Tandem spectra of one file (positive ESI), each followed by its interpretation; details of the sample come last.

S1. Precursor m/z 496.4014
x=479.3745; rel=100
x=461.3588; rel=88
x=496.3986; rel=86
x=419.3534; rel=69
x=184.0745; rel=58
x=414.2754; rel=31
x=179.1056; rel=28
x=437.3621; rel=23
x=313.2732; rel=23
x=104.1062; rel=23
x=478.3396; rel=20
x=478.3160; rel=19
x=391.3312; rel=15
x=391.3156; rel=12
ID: Losses from the precursor: NH3 to 479.3745. Small ions: 104.1062 C5H14NO+. Eluted at 261 s.

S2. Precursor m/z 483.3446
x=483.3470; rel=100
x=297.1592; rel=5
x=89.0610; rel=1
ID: The ion is C29H48NaO4+. Another ion of the same compound would help confirm this. Eluted at 268 s.

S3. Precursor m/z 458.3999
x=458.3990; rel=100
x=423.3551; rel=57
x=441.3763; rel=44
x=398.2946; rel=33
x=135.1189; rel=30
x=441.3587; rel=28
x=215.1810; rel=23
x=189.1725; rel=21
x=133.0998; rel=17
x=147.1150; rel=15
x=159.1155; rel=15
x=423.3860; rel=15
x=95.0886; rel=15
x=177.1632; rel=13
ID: Losses from the precursor: NH3 to 441.3763. Ion formula probably C30H52NO2+. Eluted at 256 s.

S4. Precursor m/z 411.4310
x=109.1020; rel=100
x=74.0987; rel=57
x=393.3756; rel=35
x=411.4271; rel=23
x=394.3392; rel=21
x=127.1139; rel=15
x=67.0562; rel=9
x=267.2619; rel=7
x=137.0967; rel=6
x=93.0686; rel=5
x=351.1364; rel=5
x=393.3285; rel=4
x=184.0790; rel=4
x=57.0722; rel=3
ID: Ion formula probably C26H55N2O+. This scan alone may not settle the call. Eluted at 271 s.

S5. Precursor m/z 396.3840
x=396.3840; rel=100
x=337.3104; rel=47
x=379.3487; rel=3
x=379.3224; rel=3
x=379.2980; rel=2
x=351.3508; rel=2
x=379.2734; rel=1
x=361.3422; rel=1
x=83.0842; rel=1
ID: Losses from the precursor: C3H9N to 337.3104. Tentative formulas, best first: C25H50NO2+ (score 0.66, explains 47%). The first would be C25H49NO2 as [M+H]+. Eluted at 253 s.

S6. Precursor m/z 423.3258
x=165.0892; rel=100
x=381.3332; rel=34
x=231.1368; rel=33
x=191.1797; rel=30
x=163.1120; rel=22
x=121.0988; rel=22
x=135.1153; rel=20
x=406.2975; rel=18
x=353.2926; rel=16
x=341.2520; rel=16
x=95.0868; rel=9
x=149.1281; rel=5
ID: Small ions: 149.1281 C6H17N2O2+, 95.0868 C7H11+. Eluted at 250 s.

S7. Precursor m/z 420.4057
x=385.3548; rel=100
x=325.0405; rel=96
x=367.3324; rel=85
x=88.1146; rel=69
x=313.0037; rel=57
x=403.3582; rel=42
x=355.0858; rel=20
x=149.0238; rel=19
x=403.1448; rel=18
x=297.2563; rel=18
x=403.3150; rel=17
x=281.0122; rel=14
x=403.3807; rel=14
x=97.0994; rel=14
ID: Losses from the precursor: NH3 to 403.3807. Eluted at 266 s.

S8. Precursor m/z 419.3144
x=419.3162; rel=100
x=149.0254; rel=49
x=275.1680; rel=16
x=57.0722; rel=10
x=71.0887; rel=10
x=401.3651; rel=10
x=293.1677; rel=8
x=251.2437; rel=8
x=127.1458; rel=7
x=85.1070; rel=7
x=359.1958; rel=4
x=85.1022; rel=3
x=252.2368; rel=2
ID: The ion is C26H43O4+. This scan alone may not settle the call. Eluted at 266 s.

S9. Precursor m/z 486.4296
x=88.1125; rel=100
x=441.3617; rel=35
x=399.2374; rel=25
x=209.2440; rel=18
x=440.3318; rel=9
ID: Small ions: 88.1125 C5H14N+. Tentative formulas, best first: C32H56NO2+ (score 0.55, explains 57%). The first would be C32H55NO2 as [M+H]+. Eluted at 256 s.

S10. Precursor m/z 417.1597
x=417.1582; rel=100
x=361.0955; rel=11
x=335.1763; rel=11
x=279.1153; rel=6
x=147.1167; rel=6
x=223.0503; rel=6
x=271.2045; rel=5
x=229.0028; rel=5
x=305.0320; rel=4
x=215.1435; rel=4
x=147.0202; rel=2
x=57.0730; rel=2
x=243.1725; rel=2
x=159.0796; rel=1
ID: [M+H]+ of C19H30O6P2, probably CC(C)(C)c1ccc(OP2OCC3(COP(O)OC3)CO2)c(C(C)(C)C)c1. Class: Benzene and substituted derivatives. Confidence 0.79. Eluted at 271 s.
Structure candidates for C19H30O6P2 [M+H]+, most likely first: CC(C)(C)c1ccc(OP2OCC3(COP(O)OC3)CO2)c(C(C)(C)C)c1, p=0.79 | something else, p=0.21

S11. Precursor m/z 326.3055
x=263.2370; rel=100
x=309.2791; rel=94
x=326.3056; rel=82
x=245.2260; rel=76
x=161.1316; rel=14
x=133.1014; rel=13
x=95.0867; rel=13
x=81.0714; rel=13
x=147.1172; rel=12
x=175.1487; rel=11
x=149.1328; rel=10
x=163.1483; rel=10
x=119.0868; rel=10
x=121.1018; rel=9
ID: Losses from the precursor: NH3 to 309.2791. Main product ions: 309.2791 C20H37O2+, 263.2370 C18H31O+. C20H40NO2+; most likely C20H36O2 as [M+NH4]+. No structure assigned. Class: Fatty Acyls. Confidence 0.78. Eluted at 273 s.

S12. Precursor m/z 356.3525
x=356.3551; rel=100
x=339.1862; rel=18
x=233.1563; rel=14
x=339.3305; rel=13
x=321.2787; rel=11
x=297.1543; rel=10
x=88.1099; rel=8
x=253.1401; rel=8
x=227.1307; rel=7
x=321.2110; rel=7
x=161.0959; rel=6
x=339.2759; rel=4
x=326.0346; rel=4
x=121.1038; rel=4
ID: Ion formula probably C22H46NO2+. Eluted at 255 s.

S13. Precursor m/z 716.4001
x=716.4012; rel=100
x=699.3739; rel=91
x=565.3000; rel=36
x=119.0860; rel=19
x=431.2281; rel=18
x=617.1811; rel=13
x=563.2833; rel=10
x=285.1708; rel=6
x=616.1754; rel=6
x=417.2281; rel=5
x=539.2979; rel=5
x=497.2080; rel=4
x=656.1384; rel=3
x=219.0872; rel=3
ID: Losses from the precursor: NH3 to 699.3739. Small ions: 119.0860 C9H11+. Tentative formulas, best first: C39H58NO11+ (score 0.56, explains 70%). The first would be C39H54O11 as [M+NH4]+. Eluted at 247 s.

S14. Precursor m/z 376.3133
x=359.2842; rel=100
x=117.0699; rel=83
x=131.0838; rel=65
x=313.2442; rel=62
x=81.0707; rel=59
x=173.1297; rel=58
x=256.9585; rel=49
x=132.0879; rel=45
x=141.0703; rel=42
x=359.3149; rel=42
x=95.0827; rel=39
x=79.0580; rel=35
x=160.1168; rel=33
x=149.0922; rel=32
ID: Small ions: 149.0922 C5H13N2O3+, 141.0703 C11H9+, 117.0699 C9H9+, 81.0707 C6H9+. Eluted at 256 s.

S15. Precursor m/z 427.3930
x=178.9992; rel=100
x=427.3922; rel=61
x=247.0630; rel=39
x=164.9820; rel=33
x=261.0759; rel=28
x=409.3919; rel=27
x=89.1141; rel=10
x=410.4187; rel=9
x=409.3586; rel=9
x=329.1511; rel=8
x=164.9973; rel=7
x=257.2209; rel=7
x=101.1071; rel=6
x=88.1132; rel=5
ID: Small ions: 101.1071 C5H13N2+, 88.1132 C5H14N+. Eluted at 271 s.

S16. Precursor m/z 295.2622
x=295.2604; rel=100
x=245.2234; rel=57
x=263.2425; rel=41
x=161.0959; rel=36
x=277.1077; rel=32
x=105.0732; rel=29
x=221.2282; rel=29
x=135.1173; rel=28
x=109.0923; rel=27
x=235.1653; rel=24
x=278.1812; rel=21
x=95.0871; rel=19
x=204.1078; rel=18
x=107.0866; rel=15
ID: Small ions: 135.1173 C10H15+, 107.0866 C8H11+. Eluted at 242 s.

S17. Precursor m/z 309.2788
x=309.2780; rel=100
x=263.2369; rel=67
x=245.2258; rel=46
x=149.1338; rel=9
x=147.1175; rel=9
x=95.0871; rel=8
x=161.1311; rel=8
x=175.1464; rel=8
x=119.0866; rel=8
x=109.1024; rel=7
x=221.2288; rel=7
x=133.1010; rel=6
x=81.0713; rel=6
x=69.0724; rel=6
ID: Losses from the precursor: C2H6O to 263.2369. The ion is C20H37O2+. Class: Fatty Acyls. Confidence 1.00. Eluted at 273 s.

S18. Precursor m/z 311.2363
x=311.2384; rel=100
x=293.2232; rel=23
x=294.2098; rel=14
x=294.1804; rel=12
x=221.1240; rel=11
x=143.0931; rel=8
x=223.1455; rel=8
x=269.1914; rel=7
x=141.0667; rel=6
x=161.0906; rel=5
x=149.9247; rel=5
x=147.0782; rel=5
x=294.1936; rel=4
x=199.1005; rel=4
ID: Losses from the precursor: C3H6 to 269.1914. Ion formula probably C22H31O+. This scan alone may not settle the call. Eluted at 255 s.

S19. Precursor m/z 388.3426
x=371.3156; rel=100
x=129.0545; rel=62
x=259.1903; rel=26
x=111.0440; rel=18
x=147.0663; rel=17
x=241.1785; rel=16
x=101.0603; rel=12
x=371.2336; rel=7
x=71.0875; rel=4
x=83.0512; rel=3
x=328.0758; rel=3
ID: [M+NH4]+ of C22H42O4, probably Di(2-ethylhexyl) adipate, CCCCC(CC)COC(=O)CCCCC(=O)OCC(CC)CCCC. Class: Fatty Acyls. Confidence 0.85. Eluted at 250 s.
Structure candidates for C22H42O4 [M+NH4]+, most likely first: Di(2-ethylhexyl) adipate, CCCCC(CC)COC(=O)CCCCC(=O)OCC(CC)CCCC, p=0.85 | Dioctyl adipate, CCCCCCCCOC(=O)CCCCC(=O)OCCCCCCCC, p=0.07 | something else, p=0.08

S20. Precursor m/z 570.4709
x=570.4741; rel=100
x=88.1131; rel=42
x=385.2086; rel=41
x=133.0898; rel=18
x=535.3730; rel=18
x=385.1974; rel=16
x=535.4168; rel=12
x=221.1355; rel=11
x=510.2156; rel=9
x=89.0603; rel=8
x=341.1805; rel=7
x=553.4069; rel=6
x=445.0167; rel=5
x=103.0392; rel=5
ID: Ion formula probably C33H64NO6+. This spectrum alone may not be enough to confirm it. Eluted at 269 s.

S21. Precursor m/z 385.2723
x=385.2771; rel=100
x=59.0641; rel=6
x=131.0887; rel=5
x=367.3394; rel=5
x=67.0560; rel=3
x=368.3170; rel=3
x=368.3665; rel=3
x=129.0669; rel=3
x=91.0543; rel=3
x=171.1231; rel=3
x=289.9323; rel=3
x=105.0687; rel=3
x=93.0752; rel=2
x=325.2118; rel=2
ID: Small ions: 91.0543 C7H7+. Eluted at 263 s.

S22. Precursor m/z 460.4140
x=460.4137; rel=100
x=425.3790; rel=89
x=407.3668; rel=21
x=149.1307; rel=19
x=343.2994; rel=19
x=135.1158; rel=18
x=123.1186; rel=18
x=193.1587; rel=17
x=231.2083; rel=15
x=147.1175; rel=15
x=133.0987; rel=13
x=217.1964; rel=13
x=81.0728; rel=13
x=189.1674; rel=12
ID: Losses from the precursor: H2O + NH3 to 425.3790. Ion formula probably C30H54NO2+. This spectrum alone may not be enough to confirm it. Confidence 0.61. Eluted at 274 s.

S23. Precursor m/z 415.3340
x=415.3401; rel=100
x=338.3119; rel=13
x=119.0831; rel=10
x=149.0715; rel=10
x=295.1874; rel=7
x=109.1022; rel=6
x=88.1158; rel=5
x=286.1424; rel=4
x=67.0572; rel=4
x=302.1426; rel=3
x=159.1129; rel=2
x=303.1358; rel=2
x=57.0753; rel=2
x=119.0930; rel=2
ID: Small ions: 109.1022 C8H13+. Eluted at 243 s.

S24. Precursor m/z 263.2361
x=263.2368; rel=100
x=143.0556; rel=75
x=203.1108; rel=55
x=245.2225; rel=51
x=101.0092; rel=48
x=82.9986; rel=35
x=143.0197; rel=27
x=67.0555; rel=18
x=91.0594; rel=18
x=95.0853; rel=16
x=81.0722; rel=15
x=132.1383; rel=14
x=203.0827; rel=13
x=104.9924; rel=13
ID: Ion formula probably C18H31O+. May be an in-source fragment. Much of the strong signal is not assigned to this ion. Eluted at 245 s.

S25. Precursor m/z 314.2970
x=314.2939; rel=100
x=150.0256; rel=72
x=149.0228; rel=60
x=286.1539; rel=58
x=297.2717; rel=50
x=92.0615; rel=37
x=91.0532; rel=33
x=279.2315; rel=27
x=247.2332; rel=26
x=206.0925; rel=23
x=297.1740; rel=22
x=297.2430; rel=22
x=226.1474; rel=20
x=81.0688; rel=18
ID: Losses from the precursor: NH3 to 297.2717. Eluted at 245 s.

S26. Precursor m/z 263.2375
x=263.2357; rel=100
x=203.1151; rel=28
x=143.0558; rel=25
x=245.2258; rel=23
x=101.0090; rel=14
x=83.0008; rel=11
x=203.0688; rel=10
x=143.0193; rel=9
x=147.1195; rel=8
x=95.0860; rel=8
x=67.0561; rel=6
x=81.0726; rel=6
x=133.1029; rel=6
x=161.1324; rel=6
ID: Assigned ions: 245.2258 C18H29+, 161.1324 C12H17+, 95.0860 C7H11+. Ion formula probably C18H31O+. Eluted at 273 s.

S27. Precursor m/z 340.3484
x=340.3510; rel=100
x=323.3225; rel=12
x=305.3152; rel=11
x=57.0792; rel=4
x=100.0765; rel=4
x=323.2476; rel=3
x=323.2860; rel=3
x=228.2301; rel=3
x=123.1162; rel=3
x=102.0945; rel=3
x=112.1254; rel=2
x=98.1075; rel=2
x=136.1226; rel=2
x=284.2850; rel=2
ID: Losses from the precursor: NH3 to 323.3225. Small ions: 100.0765 C5H10NO+. Eluted at 268 s.

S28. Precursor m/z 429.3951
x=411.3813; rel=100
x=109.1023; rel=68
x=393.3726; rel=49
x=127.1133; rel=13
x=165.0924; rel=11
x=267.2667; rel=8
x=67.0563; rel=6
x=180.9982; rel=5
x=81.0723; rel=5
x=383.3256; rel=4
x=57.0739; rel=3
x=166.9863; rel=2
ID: Small ions: 165.0924 C10H13O2+, 109.1023 C8H13+. Eluted at 274 s.

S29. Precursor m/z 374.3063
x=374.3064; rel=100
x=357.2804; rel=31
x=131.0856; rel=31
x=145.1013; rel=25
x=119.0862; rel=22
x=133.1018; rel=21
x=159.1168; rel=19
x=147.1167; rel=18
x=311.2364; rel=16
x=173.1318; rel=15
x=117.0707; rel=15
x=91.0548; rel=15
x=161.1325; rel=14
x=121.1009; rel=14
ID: Losses from the precursor: NH3 to 357.2804. Fragment formulas: 357.2804 C24H37O2+, 145.1013 C11H13+, 131.0856 C10H11+. Ion formula probably C24H40NO2+. Confidence 0.69. Eluted at 250 s.

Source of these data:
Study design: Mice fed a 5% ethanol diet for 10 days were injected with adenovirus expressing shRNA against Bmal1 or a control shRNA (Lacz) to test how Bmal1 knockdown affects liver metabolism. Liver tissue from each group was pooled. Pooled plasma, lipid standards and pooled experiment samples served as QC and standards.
Method: positive mode
Run type: pooled QC
Study: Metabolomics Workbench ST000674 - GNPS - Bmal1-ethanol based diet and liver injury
Keywords: Metabolomics Workbench, ST000674, MS analysis
MassIVE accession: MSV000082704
